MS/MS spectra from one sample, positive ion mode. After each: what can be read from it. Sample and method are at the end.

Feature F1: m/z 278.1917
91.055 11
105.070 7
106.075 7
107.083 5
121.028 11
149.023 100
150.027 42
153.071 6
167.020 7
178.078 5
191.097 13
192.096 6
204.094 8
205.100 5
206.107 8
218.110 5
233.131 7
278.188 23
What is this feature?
Composition C20H24N+; not identified further. A better scan would help confirm this. Much of the strong signal is not assigned to this ion. RT 6.5 min.

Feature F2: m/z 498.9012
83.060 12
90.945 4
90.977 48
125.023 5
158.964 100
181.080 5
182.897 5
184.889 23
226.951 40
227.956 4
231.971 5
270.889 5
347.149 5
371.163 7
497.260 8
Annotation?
Likely inorganic or metal-containing ion. Estimated probability 0.80. RT 7.0 min.

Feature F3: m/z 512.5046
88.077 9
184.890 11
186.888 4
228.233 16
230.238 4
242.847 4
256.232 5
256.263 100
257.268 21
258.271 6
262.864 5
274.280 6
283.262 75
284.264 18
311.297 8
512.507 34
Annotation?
Composition C32H66NO3+; not identified further. A better scan would help confirm this. Estimated probability 0.96. RT 6.7 min.
Fragment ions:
- 228.233 = C14H30NO+
- 256.263 = C16H34NO+
- 283.262 = C18H35O2+
- 512.507 = precursor

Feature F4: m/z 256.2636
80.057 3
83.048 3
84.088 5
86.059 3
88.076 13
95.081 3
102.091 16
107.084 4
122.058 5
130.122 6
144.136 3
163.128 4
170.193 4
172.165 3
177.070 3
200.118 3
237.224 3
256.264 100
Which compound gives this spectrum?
Ion C16H34NO+, likely [M+H]+ of C16H33NO; structure open. RT 6.9 min.

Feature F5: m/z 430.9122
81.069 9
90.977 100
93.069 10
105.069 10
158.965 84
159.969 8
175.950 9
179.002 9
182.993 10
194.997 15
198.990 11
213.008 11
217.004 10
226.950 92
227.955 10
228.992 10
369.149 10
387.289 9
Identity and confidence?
Likely inorganic or metal-containing ion. Estimated probability 0.80. RT 6.8 min.

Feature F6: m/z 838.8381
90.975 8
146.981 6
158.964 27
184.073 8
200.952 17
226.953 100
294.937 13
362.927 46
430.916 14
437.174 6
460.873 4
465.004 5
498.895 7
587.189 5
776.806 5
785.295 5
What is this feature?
Likely salt cluster ion: C9H8O17F12P2Na7+. Estimated probability 0.76. RT 7.0 min.

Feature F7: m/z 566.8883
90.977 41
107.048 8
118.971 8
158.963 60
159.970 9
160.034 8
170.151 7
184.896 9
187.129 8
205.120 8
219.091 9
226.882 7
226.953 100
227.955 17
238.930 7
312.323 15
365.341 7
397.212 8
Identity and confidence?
Likely salt cluster ion: C8O8F12Na5+. A better scan would help confirm this. Estimated probability 0.80. RT 7.0 min.

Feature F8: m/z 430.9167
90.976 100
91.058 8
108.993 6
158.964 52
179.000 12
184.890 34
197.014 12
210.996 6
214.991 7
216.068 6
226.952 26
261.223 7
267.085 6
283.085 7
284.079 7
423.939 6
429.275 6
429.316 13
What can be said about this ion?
Likely inorganic or metal-containing ion. A better scan would help confirm this. Estimated probability 0.64. RT 6.8 min.

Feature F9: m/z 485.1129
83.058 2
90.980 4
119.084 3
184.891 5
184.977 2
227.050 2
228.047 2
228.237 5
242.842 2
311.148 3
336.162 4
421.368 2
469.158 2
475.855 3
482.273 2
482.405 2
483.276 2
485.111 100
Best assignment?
Composition C23H21F3N2NaO3S+; not identified further. Another ion of the same compound would help confirm this. RT 6.8 min.

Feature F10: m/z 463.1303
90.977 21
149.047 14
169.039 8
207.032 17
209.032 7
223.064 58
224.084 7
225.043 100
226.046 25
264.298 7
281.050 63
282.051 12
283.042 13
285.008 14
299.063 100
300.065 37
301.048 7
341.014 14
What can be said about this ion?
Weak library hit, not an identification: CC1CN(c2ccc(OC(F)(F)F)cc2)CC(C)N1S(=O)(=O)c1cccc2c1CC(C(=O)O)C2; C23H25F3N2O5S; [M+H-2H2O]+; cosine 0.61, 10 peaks. Formula: undetermined. RT 6.8 min.

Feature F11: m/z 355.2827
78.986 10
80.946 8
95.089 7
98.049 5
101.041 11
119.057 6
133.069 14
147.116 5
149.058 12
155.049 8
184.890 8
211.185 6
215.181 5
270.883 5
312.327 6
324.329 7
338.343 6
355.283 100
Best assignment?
Best ion formula, uncertain: C21H39O4+. A better scan would help confirm this. RT 6.7 min.

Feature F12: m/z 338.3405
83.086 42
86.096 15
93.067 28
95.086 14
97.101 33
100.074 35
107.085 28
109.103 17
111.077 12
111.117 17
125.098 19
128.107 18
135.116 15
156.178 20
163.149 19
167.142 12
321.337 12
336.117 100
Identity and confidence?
Composition C22H44NO+; not identified further. A better scan would help confirm this. RT 6.9 min.

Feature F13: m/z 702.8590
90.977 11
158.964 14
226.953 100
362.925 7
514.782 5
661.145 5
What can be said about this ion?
Likely salt cluster ion: C7H14O21P2Na9+. Estimated probability 0.82. RT 7.0 min.

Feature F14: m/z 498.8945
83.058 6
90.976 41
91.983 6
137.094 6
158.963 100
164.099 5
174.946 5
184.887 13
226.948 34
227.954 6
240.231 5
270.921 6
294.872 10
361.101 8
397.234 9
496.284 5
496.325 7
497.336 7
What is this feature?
Likely inorganic or metal-containing ion. Estimated probability 0.80. RT 6.9 min.

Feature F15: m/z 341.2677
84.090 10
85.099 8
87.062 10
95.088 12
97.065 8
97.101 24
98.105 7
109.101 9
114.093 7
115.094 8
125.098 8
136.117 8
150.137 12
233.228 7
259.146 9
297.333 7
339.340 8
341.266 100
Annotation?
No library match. Formula: undetermined. By mass alone: 109.101 C8H13+, 97.101 C7H13+. RT 6.7 min.

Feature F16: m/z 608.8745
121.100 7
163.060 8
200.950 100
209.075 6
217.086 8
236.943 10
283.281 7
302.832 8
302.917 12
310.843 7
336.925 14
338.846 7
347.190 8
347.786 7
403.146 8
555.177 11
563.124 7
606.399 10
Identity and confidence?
Likely inorganic or metal-containing ion. A better scan would help confirm this. Estimated probability 0.75. RT 6.8 min.

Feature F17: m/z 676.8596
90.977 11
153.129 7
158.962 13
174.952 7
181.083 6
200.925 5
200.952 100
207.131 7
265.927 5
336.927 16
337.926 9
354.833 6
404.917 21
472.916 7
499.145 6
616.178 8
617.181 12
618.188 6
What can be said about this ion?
Likely inorganic or metal-containing ion. A better scan would help confirm this. Estimated probability 0.72. RT 7.0 min.

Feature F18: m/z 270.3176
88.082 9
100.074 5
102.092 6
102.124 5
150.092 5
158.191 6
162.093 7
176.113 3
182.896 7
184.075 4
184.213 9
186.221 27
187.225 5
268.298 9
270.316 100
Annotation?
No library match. Formula: undetermined. By mass alone: 158.191 C10H24N+. RT 6.8 min.

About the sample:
MS platform: maXis
Study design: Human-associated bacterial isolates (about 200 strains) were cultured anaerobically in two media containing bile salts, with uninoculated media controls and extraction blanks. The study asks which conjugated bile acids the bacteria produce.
Sample metadata: run type: pooled QC; method: polar C18 reverse phase, positive ESI, maXis Q-ToF
Data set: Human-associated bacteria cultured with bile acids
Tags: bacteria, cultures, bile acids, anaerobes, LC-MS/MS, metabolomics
